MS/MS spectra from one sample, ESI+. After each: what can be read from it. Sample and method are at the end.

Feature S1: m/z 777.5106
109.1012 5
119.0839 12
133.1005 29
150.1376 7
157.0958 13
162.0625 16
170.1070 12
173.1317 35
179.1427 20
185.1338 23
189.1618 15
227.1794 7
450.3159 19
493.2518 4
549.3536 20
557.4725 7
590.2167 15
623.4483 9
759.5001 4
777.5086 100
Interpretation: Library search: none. No confident formula. Losses from the precursor: H2O to 759.5001. Fragments with one fitting formula: 133.1005 C10H13+, 109.1012 C8H13+. Observed at 17.4 min.

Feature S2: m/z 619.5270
107.0825 45
109.1011 100 C8H13+
119.0839 12 C9H11+
123.1164 52 C9H15+
131.0860 17 C10H11+
145.1101 15
149.1311 19 C11H17+
158.1051 11
161.1295 11
165.1610 27
177.1676 7
181.1165 14
187.1496 30
203.1398 45
233.2237 6 C17H29+
243.2119 11 C18H27+
244.2160 39
259.2045 3
317.2419 16
341.3026 36 C21H41O3+
349.2750 19 C22H37O3+
483.3061 6
Interpretation: Best ion formula, uncertain: C39H71O5+. A better scan would help confirm this. Observed at 17.8 min.

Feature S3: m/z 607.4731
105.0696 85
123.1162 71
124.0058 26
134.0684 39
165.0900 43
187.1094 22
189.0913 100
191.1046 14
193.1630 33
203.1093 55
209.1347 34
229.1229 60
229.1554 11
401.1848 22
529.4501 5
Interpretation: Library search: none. No confident formula. Fragments with one fitting formula: 123.1162 C9H15+, 105.0696 C8H9+. Observed at 17.8 min.

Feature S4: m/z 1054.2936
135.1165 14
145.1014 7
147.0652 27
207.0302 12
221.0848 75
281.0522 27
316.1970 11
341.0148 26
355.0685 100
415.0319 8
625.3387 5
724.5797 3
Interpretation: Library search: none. No confident formula. Fragments with one fitting formula: 145.1014 C11H13+, 135.1165 C10H15+. Observed at 18.6 min.

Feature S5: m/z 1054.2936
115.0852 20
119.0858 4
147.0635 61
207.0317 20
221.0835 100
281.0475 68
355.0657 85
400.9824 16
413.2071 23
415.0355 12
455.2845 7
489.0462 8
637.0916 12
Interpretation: Likely siloxane background ion. A better scan would help confirm this. Observed at 18.7 min.

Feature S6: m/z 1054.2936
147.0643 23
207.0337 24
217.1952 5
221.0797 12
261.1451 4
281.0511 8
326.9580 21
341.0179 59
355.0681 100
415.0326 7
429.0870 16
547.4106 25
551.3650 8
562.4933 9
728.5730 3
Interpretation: Likely siloxane background ion. A better scan would help confirm this. Observed at 18.8 min.

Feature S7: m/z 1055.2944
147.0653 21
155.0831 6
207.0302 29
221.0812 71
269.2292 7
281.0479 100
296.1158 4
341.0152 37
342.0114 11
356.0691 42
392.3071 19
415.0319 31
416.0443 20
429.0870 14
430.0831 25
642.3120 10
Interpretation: Likely siloxane background ion. Observed at 19.5 min.

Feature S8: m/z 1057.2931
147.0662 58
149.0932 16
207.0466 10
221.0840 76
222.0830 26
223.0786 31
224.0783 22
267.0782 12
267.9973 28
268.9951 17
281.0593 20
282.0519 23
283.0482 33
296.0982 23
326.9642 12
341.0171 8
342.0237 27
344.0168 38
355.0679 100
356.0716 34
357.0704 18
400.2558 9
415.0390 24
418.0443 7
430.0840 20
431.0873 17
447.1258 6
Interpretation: Likely siloxane background ion. A better scan would help confirm this. Observed at 20.1 min.

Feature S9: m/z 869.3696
119.0841 100 C9H11+
201.1528 7
263.0816 27
341.1302 11
395.2365 6
515.1340 18
539.1672 20
633.2147 25
869.3668 4 C53H59O7P2+ precursor
Interpretation: Best ion formula, uncertain: C53H59O7P2+. Observed at 20.3 min.

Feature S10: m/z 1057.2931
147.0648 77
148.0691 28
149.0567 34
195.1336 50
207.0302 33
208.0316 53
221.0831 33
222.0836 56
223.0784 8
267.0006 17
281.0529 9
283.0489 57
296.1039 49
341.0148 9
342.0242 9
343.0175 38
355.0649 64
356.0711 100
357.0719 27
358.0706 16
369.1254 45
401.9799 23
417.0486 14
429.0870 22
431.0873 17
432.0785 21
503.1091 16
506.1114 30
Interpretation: Likely siloxane background ion. Observed at 20.4 min.

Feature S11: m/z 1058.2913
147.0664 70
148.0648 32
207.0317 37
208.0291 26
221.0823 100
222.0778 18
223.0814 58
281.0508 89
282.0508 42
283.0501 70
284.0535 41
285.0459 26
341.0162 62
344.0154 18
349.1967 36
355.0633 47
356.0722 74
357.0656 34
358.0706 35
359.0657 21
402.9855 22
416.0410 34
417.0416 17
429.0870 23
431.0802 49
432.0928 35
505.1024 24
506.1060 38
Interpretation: Likely siloxane background ion. A better scan would help confirm this. Observed at 21.3 min.

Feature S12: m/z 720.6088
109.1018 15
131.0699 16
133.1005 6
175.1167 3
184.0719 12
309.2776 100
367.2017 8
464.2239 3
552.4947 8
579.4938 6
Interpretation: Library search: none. Tentative formulas, best first: C44H82NO6+ (87% of fragment height). Fragments with one fitting formula: 133.1005 C10H13+, 109.1018 C8H13+. Observed at 21.3 min.

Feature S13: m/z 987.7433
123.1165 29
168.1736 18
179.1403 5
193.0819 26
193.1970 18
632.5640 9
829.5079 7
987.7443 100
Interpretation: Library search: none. No confident formula. Fragments with one fitting formula: 168.1736 C11H22N+, 123.1165 C9H15+. Observed at 22.1 min.

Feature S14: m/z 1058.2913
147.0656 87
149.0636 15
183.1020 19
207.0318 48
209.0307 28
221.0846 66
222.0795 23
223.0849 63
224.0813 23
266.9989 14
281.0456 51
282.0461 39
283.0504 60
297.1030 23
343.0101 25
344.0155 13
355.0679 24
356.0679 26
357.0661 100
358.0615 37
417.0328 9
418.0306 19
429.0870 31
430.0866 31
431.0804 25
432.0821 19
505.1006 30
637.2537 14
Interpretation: Likely siloxane background ion. Observed at 22.3 min.

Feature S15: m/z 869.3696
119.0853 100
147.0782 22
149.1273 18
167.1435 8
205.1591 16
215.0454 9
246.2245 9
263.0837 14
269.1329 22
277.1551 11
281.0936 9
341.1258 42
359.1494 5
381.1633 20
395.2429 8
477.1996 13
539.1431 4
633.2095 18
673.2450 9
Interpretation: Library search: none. No confident formula. Fragments with one fitting formula: 167.1435 C11H19O+, 149.1273 C6H17N2O2+, 119.0853 C9H11+. Observed at 22.4 min.

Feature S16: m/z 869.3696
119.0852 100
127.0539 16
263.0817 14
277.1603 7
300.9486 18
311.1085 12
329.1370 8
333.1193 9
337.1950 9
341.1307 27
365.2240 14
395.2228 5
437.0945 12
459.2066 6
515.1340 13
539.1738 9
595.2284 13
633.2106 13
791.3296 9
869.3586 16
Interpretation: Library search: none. No confident formula. Fragments with one fitting formula: 127.0539 C10H7+, 119.0852 C9H11+. Observed at 22.9 min.

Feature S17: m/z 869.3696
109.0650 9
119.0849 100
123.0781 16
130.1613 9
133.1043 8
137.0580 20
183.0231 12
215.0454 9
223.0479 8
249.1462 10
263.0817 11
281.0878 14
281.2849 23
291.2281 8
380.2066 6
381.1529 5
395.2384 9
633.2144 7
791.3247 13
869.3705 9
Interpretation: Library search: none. No confident formula. Losses from the precursor: C6H6 to 791.3247. Fragments with one fitting formula: 119.0849 C9H11+. Observed at 23.0 min.

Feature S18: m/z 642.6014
109.1000 7 C8H13+
121.0999 34 C9H13+
123.0397 7
135.1147 13
151.1101 26 C10H15O+
235.1155 8
264.2669 52 C18H34N+
265.2554 7
267.1175 8
270.2797 8 C17H36NO+
282.2794 100 C18H36NO+
300.2885 20 C18H38NO2+
421.3593 8
Interpretation: Best ion formula, uncertain: C39H80NO5+. Observed at 23.1 min.

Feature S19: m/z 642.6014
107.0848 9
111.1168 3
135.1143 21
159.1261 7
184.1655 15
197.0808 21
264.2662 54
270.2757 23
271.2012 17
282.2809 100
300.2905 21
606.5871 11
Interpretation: Best ion formula, uncertain: C39H80NO5+. Observed at 23.2 min.

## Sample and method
Source: Oldenlandia diffusa
Acquired on: 6545 Q-TOF LC/MS
Preparation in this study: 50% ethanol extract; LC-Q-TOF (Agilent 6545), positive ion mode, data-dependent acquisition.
Run details: extract: 50% ethanol; material: herbal medicine (traditional Chinese medicine) extract
Dataset: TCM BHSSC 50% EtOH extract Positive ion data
Tags: TCM, 50% EtOH extract
